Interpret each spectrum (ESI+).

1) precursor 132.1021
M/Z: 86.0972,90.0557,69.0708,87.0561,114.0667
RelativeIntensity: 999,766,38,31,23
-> Losses from the precursor: C3H6 to 90.0557, CH2O2 to 86.0972. [M+H]+ of C6H13NO2; a weak lead is Leucine, CC(C)CC(N)C(=O)O or something close to it. Class: Carboxylic acids and derivatives. tR 22 s.
Structure candidates for C6H13NO2 [M+H]+, most likely first: Leucine, CC(C)CC(N)C(=O)O: 55% | Isoleucine, CCC(C)C(N)C(=O)O: 6% | not listed: 39%

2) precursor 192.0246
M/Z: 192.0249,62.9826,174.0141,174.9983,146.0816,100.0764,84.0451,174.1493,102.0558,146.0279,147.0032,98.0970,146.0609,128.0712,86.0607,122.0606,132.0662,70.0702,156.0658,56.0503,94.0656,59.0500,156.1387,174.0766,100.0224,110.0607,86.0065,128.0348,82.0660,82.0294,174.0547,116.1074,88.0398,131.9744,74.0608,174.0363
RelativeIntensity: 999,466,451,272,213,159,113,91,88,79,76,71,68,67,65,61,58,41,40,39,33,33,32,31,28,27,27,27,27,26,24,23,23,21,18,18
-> Losses from the precursor: NH3 to 174.9983, H2O to 174.0141, CH3NO to 147.0032, C5H7NO3 to 62.9826. No formula scored well. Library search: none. tR 23 s.

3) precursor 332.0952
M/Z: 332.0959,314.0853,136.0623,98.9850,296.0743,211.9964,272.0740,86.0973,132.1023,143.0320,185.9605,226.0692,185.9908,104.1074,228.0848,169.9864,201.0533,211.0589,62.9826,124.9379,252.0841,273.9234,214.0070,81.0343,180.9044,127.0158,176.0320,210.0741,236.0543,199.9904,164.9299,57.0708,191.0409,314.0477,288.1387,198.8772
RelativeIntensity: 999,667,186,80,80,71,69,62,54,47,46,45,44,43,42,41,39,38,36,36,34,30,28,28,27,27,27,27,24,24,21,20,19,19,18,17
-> Tentatively N-acetylneuraminate, CC(=O)NC1C(O)CC(O)(C(=O)O)OC1C(O)C(O)CO (C11H19NO9, [M+Na]+). Class: Organooxygen compounds. tR 23 s.
Structure candidates for C11H19NO9 [M+Na]+, most likely first: N-acetylneuraminate, CC(=O)NC1C(O)CC(O)(C(=O)O)OC1C(O)C(O)CO: 59% | Aceneuramic acid, CC(=O)NC(C(O)CC(=O)C(=O)O)C(O)C(O)C(O)CO: 6% | CC(=O)NC(O)(CC(=O)C(=O)O)CC(O)C(O)C(O)CO: 4% | CC(=O)NC1CC(O)(C(=O)O)OC(C(O)C(O)CO)C1O: 3% | not listed: 28%

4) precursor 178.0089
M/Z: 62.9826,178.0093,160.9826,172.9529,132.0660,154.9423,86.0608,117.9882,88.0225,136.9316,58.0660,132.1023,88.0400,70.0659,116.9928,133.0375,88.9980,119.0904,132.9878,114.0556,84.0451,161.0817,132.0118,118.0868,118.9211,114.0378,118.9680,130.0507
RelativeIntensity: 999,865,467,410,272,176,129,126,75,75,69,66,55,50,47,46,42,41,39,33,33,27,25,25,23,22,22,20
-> Likely inorganic or metal-containing ion. A better scan would help confirm this. tR 23 s.

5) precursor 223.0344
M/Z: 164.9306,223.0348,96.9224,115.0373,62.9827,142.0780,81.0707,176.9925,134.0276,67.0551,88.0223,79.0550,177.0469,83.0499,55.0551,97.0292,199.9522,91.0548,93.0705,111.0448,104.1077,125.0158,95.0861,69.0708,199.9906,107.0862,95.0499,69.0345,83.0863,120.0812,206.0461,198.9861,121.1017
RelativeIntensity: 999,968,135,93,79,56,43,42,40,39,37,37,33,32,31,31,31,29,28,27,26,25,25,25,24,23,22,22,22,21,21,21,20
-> Best ion formula, uncertain: C5H13NaO6P+. The call may need more than this one scan. Much of the strong signal is not assigned to this ion. tR 23 s.

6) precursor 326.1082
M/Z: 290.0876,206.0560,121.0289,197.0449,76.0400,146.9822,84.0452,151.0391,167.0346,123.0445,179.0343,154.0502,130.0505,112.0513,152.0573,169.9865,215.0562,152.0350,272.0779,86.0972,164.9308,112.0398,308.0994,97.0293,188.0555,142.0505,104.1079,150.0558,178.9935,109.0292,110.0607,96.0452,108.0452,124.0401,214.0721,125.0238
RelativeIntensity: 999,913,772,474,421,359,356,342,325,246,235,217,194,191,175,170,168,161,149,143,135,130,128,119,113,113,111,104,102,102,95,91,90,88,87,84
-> Losses from the precursor: H2O to 308.0994, 3 H2O to 272.0779. Tentatively N-Glycolylneuraminic acid, O=C(CO)NC1C(O)CC(O)(C(=O)O)OC1C(O)C(O)CO (C11H19NO10, [M+H]+). Class: Organooxygen compounds. tR 24 s.
Structure candidates for C11H19NO10 [M+H]+, most likely first: N-Glycolylneuraminic acid, O=C(CO)NC1C(O)CC(O)(C(=O)O)OC1C(O)C(O)CO: 60% | O=C(CO)NC1(O)C(O)CC(C(=O)O)OC1C(O)C(O)CO: 7% | NC1C(O)CC(OC(=O)CO)(C(=O)O)OC1C(O)C(O)CO: 5% | O=C(CO)NC(C(O)CC(=O)C(=O)O)C(O)C(O)C(O)CO: 5% | O=C(CO)NC1C(O)CC(O)(C(=O)O)OC(C(O)CO)C1O: 5% | not listed: 18%

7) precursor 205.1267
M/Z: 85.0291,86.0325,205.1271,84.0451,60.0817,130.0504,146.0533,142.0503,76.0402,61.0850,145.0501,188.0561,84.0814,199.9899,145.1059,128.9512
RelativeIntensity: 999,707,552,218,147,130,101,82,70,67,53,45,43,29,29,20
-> Losses from the precursor: C3H9N to 146.0533. Composition C9H18NO4+; not identified further. What was isolated is the M+1 isotope of that ion. tR 24 s.

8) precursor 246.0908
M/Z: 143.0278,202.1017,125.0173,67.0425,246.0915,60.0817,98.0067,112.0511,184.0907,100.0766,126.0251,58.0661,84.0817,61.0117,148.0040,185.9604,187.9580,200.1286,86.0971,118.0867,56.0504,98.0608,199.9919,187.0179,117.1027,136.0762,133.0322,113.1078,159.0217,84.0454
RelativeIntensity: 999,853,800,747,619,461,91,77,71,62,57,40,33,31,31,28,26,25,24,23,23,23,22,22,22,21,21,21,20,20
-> Losses from the precursor: CO2 to 202.1017. [M]+ of C9H16N3O3S; a weak lead is C[N+](C)(C)C(Cc1cnc(SO)[nH]1)C(=O)O or something close to it. Class: Carboxylic acids and derivatives. tR 24 s.
Structure candidates, most likely first: C[N+](C)(C)C(C(=O)[O-])C(O)c1c[nH]c(=S)[nH]1 as [M+H]+: 27% | C[N+](C)(C)C(Cc1cnc(SO)[nH]1)C(=O)O as [M]+: 21% | not listed: 52%

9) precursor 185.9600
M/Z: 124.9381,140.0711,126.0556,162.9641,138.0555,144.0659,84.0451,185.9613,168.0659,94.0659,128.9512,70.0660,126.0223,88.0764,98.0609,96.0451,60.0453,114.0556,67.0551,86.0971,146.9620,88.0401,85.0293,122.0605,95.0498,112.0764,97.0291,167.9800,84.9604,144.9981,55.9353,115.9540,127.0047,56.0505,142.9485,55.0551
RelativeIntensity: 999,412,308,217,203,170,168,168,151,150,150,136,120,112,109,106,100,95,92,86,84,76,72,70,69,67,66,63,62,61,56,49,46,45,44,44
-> Likely inorganic or metal-containing ion. A better scan would help confirm this. tR 25 s.

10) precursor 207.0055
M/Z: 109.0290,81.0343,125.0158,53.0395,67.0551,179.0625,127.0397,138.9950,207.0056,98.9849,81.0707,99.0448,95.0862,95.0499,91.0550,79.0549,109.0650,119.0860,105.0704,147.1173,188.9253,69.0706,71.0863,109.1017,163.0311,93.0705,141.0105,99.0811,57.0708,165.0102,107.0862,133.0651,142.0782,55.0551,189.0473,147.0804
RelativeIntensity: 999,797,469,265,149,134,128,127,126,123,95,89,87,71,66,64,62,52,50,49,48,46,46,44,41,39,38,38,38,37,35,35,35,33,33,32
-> Losses from the precursor: HPO3 to 127.0397, H3PO4 to 109.0290. Best ion formula, uncertain: C6H8O6P+. Another ion of the same compound would help confirm this. tR 28 s.

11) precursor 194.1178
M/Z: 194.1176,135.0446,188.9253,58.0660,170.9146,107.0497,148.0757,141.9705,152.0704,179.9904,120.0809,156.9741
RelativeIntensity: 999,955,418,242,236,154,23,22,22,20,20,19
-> Losses from the precursor: C3H9N to 135.0446. [M]+ of C11H16NO2; a weak lead is (4-carboxyphenyl)methyl-trimethylazanium, C[N+](C)(C)Cc1ccc(C(=O)O)cc1 or something close to it. tR 28 s.
Structure candidates for C11H16NO2 [M]+, most likely first: (4-carboxyphenyl)methyl-trimethylazanium, C[N+](C)(C)Cc1ccc(C(=O)O)cc1: 45% | (3-carboxyphenyl)methyl-trimethylazanium, C[N+](C)(C)Cc1cccc(C(=O)O)c1: 3% | not listed: 52%

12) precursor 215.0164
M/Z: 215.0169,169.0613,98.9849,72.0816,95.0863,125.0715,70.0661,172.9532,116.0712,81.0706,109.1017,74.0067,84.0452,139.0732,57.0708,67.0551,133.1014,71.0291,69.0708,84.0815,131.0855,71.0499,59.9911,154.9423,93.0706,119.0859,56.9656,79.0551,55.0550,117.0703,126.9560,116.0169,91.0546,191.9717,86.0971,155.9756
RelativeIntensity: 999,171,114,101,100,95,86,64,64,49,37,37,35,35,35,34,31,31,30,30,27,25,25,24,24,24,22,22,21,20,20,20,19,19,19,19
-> No formula scored well. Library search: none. tR 29 s.

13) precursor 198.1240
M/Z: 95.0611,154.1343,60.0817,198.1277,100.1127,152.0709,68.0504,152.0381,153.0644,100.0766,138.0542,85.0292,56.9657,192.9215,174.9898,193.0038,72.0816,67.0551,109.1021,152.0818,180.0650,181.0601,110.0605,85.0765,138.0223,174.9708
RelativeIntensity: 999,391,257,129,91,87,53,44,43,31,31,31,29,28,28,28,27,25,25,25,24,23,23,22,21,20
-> Losses from the precursor: CO2 to 154.1343. Tentatively Hercynine, C[N+](C)(C)C(Cc1cnc[nH]1)C(=O)[O-] (C9H15N3O2, [M+H]+). Class: Carboxylic acids and derivatives. tR 29 s.
Structure candidates for C9H15N3O2 [M+H]+, most likely first: Hercynine, C[N+](C)(C)C(Cc1cnc[nH]1)C(=O)[O-]: 68% | not listed: 32%

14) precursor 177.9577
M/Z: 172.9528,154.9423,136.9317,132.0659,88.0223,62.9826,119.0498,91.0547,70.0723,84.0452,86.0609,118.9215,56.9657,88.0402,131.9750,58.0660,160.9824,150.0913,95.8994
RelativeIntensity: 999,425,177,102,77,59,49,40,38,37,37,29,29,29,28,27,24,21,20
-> Likely inorganic or metal-containing ion. tR 29 s.

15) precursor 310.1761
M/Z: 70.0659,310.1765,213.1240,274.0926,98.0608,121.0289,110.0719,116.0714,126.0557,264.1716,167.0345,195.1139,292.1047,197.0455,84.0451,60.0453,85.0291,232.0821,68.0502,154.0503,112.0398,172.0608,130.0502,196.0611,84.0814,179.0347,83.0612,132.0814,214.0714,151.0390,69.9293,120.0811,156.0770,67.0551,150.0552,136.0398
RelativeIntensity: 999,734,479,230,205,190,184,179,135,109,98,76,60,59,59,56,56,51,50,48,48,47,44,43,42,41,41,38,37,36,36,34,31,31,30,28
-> Losses from the precursor: CH2O2 to 264.1716. Likely Pro-Pro-Pro, O=C(O)C1CCCN1C(=O)C1CCCN1C(=O)C1CCCN1 or a close isomer (C15H23N3O4, [M+H]+). Class: Polypeptides. tR 30 s.
Structure candidates for C15H23N3O4 [M+H]+, most likely first: Pro-Pro-Pro, O=C(O)C1CCCN1C(=O)C1CCCN1C(=O)C1CCCN1: 75% | not listed: 25%

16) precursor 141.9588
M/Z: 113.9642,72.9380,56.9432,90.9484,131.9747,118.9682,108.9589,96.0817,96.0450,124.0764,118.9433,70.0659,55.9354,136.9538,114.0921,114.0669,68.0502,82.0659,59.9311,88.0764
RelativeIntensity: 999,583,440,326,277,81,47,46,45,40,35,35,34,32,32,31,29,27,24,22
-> Likely inorganic or metal-containing ion. tR 32 s.

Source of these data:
Organism or sample type: Mus musculus
MS platform: Q Exactive Plus
Latitude and longitude as deposited: 35.19 N, 97.44 W
Material: lung tissue
Health: influenza
Extract: methanol-water then dichloromethane-methanol
Method: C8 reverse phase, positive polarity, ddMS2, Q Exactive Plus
Treatment: influenza A virus infection
Study: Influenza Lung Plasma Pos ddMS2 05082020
